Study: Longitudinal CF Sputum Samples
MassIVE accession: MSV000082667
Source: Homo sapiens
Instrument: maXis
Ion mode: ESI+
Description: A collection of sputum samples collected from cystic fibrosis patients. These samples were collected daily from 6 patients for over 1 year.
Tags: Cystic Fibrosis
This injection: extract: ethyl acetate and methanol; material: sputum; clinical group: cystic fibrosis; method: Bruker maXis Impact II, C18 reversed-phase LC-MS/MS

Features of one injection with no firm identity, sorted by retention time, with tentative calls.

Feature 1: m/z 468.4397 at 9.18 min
{"ions": [[311.294, 100, "C20H39O2+ (loss of C9H19NO)"], [368.352, 89, "C23H46NO2+ (loss of C6H12O)"], [369.357, 25], [312.297, 23], [468.436, 13, "C29H58NO3+ (precursor)"], [102.090, 10, "C5H12NO+"], [328.323, 6, "C20H42NO2+ (loss of C9H16O)"], [450.437, 3], [84.080, 3], [370.361, 3], [413.371, 3], [95.085, 2], [109.103, 2], [153.127, 2], [394.373, 2], [466.423, 2], [313.300, 2], [368.826, 2], [219.176, 2], [354.338, 2], [395.372, 2], [334.174, 2]]}
Annotation: [M+H]+ of C29H57NO3; a weak lead is CCCCCCCCCCCCCCCCCC(=O)OCCN1C(C)(C)CC(O)CC1(C)C or something close to it. Likely class: Fatty Acyls.
Candidates for C29H57NO3 [M+H]+, with the chance of each: CCCCCCCCCCCCCCCCCC(=O)OCCN1C(C)(C)CC(O)CC1(C)C (62%); other (38%)

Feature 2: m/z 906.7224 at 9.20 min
{"ions": [[184.072, 100], [628.541, 20, "C37H75NO4P+"], [627.535, 18, "C41H71O4+"], [283.024, 15], [629.536, 13], [906.720, 8, "C54H101NO7P+ (precursor)"], [185.080, 7, "C9H13O4+"], [247.168, 6, "C16H23O2+"], [630.553, 6, "C37H77NO4P+"], [650.527, 5, "C39H73NO4P+"], [123.115, 5, "C9H15+"], [184.104, 5], [247.234, 5], [836.654, 5, "C49H91NO7P+ (loss of C5H10)"], [146.954, 4], [322.003, 4], [724.562, 4, "C42H79NO6P+ (loss of C12H22O)"], [649.514, 4, "C36H74O7P+"], [261.252, 4], [751.058, 4], [723.633, 3], [632.537, 3]]}
Annotation: A weak lead: PC O-46:5, C54H100NO7P, [M+H]+. A better scan would help confirm this.

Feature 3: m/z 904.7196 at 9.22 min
{"ions": [[184.072, 100], [627.531, 39, "C41H71O4+"], [902.698, 22], [629.556, 19], [630.547, 18, "C40H72NO4+"], [900.679, 16], [786.598, 13], [627.608, 11, "C43H79O2+"], [843.621, 11], [628.546, 10], [361.282, 9], [184.164, 9], [697.645, 9], [125.002, 9], [566.554, 9], [902.422, 8], [121.097, 8], [477.711, 8], [789.598, 8], [846.633, 7, "C50H89NO7P+ (loss of C4H10)"], [789.665, 7], [625.506, 7]]}
Annotation: A weak lead: PC O-46:6, C54H98NO7P, [M+H]+. A better scan would help confirm this.
